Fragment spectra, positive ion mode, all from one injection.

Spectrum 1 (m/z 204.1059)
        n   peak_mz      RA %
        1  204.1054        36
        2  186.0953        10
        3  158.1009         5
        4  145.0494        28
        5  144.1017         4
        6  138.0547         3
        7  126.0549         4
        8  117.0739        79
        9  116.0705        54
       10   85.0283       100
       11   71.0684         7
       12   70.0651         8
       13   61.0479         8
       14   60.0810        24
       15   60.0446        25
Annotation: Tentatively Ser-Pro, NC(CO)C(=O)N1CCCC1C(=O)O or a related isomer (C8H14N2O4, [M+H]+). Likely class: Carboxylic acids and derivatives. The selected precursor is its M+1 isotope peak. Eluted at 160 s.

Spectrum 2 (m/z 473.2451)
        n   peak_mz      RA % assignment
        1  473.2461       100 C18H33N8O7+ (precursor)
        2  455.2350         2 C18H31N8O6+ (H2O lost)
        3  386.2135         3 C15H28N7O5+ (C3H5NO2 lost)
        4  368.2032         2 C15H26N7O4+
        5  342.1771         2 C14H24N5O5+
        6  271.1508        24 C10H19N6O3+
        7  254.1243         4 C10H16N5O3+
        8  245.1319         2
        9  244.1283         2 C10H18N3O4+
       10  243.1564         4 C9H19N6O2+
       11  229.1292         1 C9H17N4O3+
       12  227.1212         1
       13  203.1023        17 C8H15N2O4+
       14  129.1020         2 C6H13N2O+
       15  115.0864         4 C5H11N2O+
       16  115.0500         2 C4H7N2O2+
       17  112.0868         3 C5H10N3+
       18   70.0650         5  C4H8N+
Annotation: Best ion formula, uncertain: C18H33N8O7+. Eluted at 161 s.
Possible structures for C18H32N8O7 [M+H]+ (probability): NCC(=O)NC(CCCN=C(N)N)C(=O)NCC(=O)NC(CO)C(=O)N1CCCC1C(=O)O: 0.06 | N=C(N)NCCCC(NC(=O)C(N)CC(N)=O)C(=O)N1CCCC1C(=O)NC(CO)C(=O)O (in silico): 0.06 | N=C(N)NCCCC(N)C(=O)NC(CC(N)=O)C(=O)N1CCCC1C(=O)NC(CO)C(=O)O (in silico): 0.03 | none of these: 0.85

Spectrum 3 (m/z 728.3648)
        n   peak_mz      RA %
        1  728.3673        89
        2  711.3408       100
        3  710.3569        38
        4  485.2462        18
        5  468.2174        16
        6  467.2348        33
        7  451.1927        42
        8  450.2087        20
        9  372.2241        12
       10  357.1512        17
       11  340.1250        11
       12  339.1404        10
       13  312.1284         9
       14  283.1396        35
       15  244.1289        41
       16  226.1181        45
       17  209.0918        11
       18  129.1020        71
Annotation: Losses from the precursor: NH3 to 711.3408. Fragments with one fitting formula: 129.1020 C6H13N2O+. Eluted at 161 s.

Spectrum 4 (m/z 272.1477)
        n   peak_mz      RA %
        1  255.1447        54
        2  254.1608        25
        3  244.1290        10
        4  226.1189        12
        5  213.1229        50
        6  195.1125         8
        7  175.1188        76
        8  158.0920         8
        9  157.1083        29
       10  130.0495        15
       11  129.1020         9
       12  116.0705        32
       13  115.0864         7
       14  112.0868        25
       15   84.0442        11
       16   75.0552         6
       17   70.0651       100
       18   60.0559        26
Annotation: Fragments with one fitting formula: 157.1083 C6H13N4O+, 130.0495 C5H8NO3+, 129.1020 C6H13N2O+, 116.0705 C5H10NO2+, 115.0864 C5H11N2O+, 112.0868 C5H10N3+, 84.0442 C4H6NO+, 75.0552 C2H7N2O+, 70.0651 C4H8N+. Eluted at 162 s.

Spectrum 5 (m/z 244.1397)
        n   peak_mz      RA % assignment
        1  227.1018        94
        2  226.1181       100
        3  216.1452        25 C8H18N5O2+ (CO lost)
        4  214.1290         5 C8H16N5O2+ (CH2O lost)
        5  209.0916        12
        6  185.0921         5 C8H13N2O3+ (CH5N3 lost)
        7  181.0961         9
        8  147.0762        53 C5H11N2O3+ (C4H7N3 lost)
        9  130.0498        18 C5H8NO3+
       10  129.1021         6 C6H13N2O+
       11  129.0656         6 C5H9N2O2+
       12  116.0705        44 C5H10NO2+
       13  115.0863         3
       14  112.0866         5 C5H10N3+
       15   84.0806         9 C5H10N+
       16   84.0443        13 C4H6NO+
       17   83.0602        10 C4H7N2+
       18   70.0651        79  C4H8N+
Annotation: The ion is C9H18N5O3+. Likely class: Carboxylic acids and derivatives. A better scan would help confirm this. Eluted at 162 s.

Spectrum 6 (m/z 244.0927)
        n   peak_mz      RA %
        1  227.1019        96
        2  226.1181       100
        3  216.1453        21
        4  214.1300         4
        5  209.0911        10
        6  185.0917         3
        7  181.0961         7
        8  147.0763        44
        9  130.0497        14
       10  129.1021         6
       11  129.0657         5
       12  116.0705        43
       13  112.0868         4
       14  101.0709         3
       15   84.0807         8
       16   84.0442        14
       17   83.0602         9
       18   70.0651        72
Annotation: Best ion formula, uncertain: C9H14N3O5+. A better scan would help confirm this. Eluted at 162 s.

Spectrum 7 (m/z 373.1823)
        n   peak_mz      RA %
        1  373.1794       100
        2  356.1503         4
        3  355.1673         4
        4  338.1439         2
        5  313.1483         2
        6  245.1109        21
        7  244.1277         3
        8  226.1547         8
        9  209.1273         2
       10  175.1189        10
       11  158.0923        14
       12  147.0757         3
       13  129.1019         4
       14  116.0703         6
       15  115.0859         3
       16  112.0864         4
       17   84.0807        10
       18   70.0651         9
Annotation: Fragments with one fitting formula: 158.0923 C6H12N3O2+, 147.0757 C5H11N2O3+, 129.1019 C6H13N2O+, 116.0703 C5H10NO2+, 115.0859 C5H11N2O+, 112.0864 C5H10N3+, 84.0807 C5H10N+, 70.0651 C4H8N+. Tentative formulas, best first: C14H25N6O6+ (82% of fragment height). Eluted at 162 s.

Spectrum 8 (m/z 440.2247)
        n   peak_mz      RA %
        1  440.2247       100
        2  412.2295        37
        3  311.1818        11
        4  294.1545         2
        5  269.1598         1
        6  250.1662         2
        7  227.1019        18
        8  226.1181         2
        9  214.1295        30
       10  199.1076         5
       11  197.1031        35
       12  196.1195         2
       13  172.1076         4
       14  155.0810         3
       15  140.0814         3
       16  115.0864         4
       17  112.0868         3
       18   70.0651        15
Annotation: Losses from the precursor: CO to 412.2295, C5H7NO3 to 311.1818. Fragments with one fitting formula: 172.1076 C7H14N3O2+, 155.0810 C7H11N2O2+, 140.0814 C6H10N3O+, 115.0864 C5H11N2O+, 112.0868 C5H10N3+, 70.0651 C4H8N+. Eluted at 162 s.

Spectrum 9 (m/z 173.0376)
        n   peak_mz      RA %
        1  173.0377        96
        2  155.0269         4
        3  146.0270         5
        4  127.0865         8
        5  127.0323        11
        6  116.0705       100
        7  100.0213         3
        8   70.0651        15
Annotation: Losses from the precursor: CH2O2 to 127.0323. Fragments with one fitting formula: 70.0651 C4H8N+. Eluted at 163 s.

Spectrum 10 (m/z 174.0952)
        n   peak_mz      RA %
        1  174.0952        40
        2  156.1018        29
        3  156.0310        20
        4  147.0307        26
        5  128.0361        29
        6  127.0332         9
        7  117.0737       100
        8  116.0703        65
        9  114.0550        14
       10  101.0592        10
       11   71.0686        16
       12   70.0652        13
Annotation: The ion is C7H13N2O3+. The selected precursor is its M+1 isotope peak. Eluted at 163 s.

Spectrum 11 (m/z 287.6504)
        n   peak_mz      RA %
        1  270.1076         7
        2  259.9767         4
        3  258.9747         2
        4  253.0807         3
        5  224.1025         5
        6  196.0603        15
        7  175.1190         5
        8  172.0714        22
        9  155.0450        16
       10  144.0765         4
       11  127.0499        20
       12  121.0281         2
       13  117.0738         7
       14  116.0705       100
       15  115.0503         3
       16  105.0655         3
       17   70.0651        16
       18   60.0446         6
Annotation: Fragments with one fitting formula: 70.0651 C4H8N+, 60.0446 C2H6NO+. Eluted at 164 s.

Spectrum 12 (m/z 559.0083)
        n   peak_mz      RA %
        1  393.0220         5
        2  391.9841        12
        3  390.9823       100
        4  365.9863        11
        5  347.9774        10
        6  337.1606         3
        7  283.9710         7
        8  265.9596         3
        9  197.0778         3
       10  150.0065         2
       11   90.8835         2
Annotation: Reads as inorganic or metal-containing ion. Eluted at 165 s.

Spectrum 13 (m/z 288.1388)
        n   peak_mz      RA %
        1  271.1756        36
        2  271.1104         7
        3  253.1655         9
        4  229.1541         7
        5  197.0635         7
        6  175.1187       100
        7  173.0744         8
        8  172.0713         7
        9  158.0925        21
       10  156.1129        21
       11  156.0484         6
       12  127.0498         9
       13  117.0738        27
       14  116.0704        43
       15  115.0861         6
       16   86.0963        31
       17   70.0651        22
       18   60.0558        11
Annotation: Fragments with one fitting formula: 172.0713 C6H10N3O3+, 158.0925 C6H12N3O2+, 156.1129 C7H14N3O+, 127.0498 C5H7N2O2+, 116.0704 C5H10NO2+, 115.0861 C5H11N2O+, 86.0963 C5H12N+, 70.0651 C4H8N+. Eluted at 166 s.

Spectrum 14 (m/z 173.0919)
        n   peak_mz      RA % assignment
        1  173.0919        30 C7H13N2O3+ (precursor)
        2  146.0275         4
        3  127.0865         7 C6H11N2O+ (CH2O2 lost)
        4  127.0321        16
        5  116.0704       100 C5H10NO2+ (C2H3NO lost)
        6   86.9925         3
        7   84.0443         4 C4H6NO+ (C3H7NO2 lost)
        8   71.9749         3
        9   70.0650        14  C4H8N+
       10   61.0784         3
Annotation: Likely Glycyl-L-proline, NCC(=O)N1CCCC1C(=O)O or a close isomer (C7H12N2O3, [M+H]+). Likely class: Carboxylic acids and derivatives. Eluted at 166 s.
Possible structures for C7H12N2O3 [M+H]+ (probability): Glycyl-L-proline, NCC(=O)N1CCCC1C(=O)O: 0.88 | none of these: 0.12

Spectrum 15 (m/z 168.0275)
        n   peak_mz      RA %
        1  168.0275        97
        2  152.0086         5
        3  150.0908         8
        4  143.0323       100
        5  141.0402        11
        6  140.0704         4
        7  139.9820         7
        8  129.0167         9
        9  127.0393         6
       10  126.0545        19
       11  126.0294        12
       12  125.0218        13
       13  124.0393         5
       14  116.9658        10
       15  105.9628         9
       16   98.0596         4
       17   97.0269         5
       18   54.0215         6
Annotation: Losses from the precursor: HNCO to 125.0218. Eluted at 167 s.

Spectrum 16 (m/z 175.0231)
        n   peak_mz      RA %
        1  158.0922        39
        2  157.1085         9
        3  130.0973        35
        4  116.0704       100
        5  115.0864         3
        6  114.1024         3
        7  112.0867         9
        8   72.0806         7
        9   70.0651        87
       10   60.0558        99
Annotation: Unknown. Eluted at 168 s.

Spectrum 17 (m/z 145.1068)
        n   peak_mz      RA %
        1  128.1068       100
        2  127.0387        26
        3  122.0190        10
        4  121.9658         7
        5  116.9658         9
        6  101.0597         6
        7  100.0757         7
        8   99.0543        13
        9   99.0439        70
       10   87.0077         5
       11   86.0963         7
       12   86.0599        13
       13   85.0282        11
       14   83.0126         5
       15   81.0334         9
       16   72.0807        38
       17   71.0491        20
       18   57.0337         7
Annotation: Fragments with one fitting formula: 100.0757 C5H10NO+, 86.0599 C4H8NO+, 72.0807 C4H10N+. Eluted at 169 s.

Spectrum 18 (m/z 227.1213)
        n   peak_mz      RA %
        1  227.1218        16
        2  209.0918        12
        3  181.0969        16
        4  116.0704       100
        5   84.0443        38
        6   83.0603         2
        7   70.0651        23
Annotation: Best ion formula, uncertain: C10H16N3O3+. The selected precursor is its M+1 isotope peak. Eluted at 170 s.

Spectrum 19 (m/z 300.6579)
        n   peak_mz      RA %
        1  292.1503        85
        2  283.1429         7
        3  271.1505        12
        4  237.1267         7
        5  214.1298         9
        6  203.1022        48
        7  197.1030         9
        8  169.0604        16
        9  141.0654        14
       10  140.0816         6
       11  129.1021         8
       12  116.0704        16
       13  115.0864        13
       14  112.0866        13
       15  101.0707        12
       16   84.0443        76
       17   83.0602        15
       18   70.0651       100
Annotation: Fragments with one fitting formula: 84.0443 C4H6NO+, 83.0602 C4H7N2+, 70.0651 C4H8N+. Eluted at 172 s.

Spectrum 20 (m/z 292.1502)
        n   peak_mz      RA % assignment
        1  292.1504       100 C11H22N3O6+ (precursor)
        2  283.1431         7
        3  271.1526         6
        4  261.1510         6
        5  249.1380         6
        6  203.1024        28 C8H15N2O4+ (C3H7NO2 lost)
        7  197.1035         8
        8  191.1029        10 C7H15N2O4+
        9  169.0605         5
       10  168.0767        13
       11  140.0819        22 C6H10N3O+
       12  129.1022         9 C6H13N2O+
       13  116.0707         9 C5H10NO2+
       14  115.0866         8 C5H11N2O+
       15  112.0868        10 C5H10N3+
       16   84.0445        13 C4H6NO+
       17   83.0602        54 C4H7N2+
       18   70.0651        87  C4H8N+
Annotation: Likely formula C11H21N3O6 ([M+H]+, ion C11H22N3O6+). A better scan would help confirm this. Eluted at 172 s.
Possible structures for C11H21N3O6 [M+H]+ (probability): Ser-Val-Ser, CC(C)C(NC(=O)C(N)CO)C(=O)NC(CO)C(=O)O: 0.29 | Val-Ser-Ser, CC(C)C(N)C(=O)NC(CO)C(=O)NC(CO)C(=O)O: 0.06 | none of these: 0.65

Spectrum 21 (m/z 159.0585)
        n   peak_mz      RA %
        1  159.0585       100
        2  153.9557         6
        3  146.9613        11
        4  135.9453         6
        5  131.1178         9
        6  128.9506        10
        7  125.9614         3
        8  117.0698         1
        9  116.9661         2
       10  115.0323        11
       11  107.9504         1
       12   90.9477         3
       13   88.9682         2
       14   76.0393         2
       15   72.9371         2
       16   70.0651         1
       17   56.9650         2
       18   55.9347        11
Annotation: Fragments with one fitting formula: 70.0651 C4H8N+. Eluted at 173 s.

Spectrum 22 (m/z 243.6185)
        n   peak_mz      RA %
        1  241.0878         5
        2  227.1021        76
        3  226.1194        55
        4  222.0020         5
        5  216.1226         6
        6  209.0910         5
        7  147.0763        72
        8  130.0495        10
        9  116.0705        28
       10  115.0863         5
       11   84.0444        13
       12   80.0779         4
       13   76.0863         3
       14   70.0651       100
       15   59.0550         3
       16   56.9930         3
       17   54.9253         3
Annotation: Unassigned. Eluted at 177 s.

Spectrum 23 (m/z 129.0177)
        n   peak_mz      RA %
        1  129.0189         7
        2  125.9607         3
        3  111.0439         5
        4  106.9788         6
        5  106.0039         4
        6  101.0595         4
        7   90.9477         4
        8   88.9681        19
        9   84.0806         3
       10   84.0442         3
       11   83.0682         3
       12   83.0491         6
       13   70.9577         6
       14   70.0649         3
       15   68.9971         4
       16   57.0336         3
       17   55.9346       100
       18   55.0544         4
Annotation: Reads as inorganic or metal-containing ion. Eluted at 184 s.

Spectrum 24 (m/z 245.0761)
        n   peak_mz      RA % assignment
        1  245.0767        16 C9H13N2O6+ (precursor)
        2  228.1051         2
        3  227.0657        16 C9H11N2O5+ (H2O lost)
        4  199.0711         6 C8H11N2O4+ (CH2O2 lost)
        5  182.0454         3
        6  181.0603        13 C8H9N2O3+ (CH2O2 + H2O lost)
        7  147.0761         3
        8  139.0502         3
        9  134.0446       100 C4H8NO4+
       10  116.0340         8 C4H6NO3+
       11   88.0392        12 C3H6NO2+
       12   84.0443        54 C4H6NO+
       13   74.0236         4 C2H4NO2+
       14   70.0649         3
Annotation: Tentatively PyroGlu-Asp, O=C(O)CC(NC(=O)C1CCC(=O)N1)C(=O)O or a related isomer (C9H12N2O6, [M+H]+). Eluted at 186 s.
Possible structures for C9H12N2O6 [M+H]+ (probability): PyroGlu-Asp, O=C(O)CC(NC(=O)C1CCC(=O)N1)C(=O)O: 0.67 | none of these: 0.33

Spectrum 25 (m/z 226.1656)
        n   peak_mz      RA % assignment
        1  226.1659       100 C10H20N5O+ (precursor)
        2  209.1407         5
        3  201.0416         5
        4  184.0244         4
        5  167.1176        10 C9H15N2O+ (CH5N3 lost)
        6  166.1337         7 C9H16N3+ (CH4N2O lost)
        7  158.9939         6
        8  157.1082        36 C6H13N4O+ (C4H7N lost)
        9  141.9778        47
       10  140.0818         8 C6H10N3O+ (C4H10N2 lost)
       11  129.0653         3
       12  118.9618         5
       13  116.9660         4
       14  115.0869         3 C5H11N2O+
       15  112.0864        10 C5H10N3+
       16   99.0267         2
       17   83.0603        10 C4H7N2+
       18   70.0651        23  C4H8N+
Annotation: Best ion formula, uncertain: C10H20N5O+. Eluted at 188 s.
Possible structures for C10H19N5O [M+H]+ (probability): NC(N)=NCCCC(N)C(=O)N1C=CCC1 (in silico): 0.16 | none of these: 0.84

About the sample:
Organism or sample type: Homo sapiens
This injection: method: LC-MS/MS positive, data-dependent MS2 setting IE2; material: saliva
Project: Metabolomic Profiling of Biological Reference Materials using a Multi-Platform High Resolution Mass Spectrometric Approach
